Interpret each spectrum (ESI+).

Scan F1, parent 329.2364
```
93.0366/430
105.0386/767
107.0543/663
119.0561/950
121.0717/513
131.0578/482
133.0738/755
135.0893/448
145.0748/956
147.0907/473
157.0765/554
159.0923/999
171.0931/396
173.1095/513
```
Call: Unassigned. RT 5.8 min.

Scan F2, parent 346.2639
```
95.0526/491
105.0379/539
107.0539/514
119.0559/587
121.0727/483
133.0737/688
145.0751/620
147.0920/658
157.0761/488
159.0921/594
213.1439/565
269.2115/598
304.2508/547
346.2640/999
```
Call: No annotation. RT 5.4 min.

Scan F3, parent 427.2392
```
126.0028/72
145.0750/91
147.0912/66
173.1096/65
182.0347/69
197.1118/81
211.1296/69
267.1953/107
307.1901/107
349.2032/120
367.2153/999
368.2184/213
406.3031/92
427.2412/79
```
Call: Not annotated. RT 5.5 min.

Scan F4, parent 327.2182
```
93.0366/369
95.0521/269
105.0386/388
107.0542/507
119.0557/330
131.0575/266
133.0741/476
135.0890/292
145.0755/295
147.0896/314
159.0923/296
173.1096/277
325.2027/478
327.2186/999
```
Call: Tentative composition C19H27N4O+. This scan alone may not settle the call. Much of the strong signal is not assigned to this ion. RT 5.7 min.

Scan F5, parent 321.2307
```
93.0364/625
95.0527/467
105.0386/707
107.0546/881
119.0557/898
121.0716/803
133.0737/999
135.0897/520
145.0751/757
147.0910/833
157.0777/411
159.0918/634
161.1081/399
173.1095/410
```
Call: Unknown. RT 5.6 min.

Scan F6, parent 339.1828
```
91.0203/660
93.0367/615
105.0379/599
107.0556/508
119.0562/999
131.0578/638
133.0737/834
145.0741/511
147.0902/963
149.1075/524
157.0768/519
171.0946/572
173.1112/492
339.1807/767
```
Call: Fragments with one fitting formula: 149.1075 C9H13N2+. RT 5.5 min.

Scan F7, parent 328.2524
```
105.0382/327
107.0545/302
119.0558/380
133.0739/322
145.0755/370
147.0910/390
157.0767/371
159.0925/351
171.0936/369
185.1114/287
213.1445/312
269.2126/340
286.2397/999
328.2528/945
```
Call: No annotation. RT 5.8 min.

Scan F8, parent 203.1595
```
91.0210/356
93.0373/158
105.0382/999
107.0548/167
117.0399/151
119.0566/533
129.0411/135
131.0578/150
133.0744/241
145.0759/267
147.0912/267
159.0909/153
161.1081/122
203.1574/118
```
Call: No annotation. RT 5.5 min.

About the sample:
Sample origin: Sarcophyton trocheliophorum
MS platform: maXis
This injection: material: soft coral crude extract; extract: dichloromethane-methanol (1:1); setting: West Channel; method: C18 reverse phase, ESI positive, maXis; latitude and longitude as deposited: 7.54 N, 134.47 E
Study: Sarcophyton coral samples from Palau
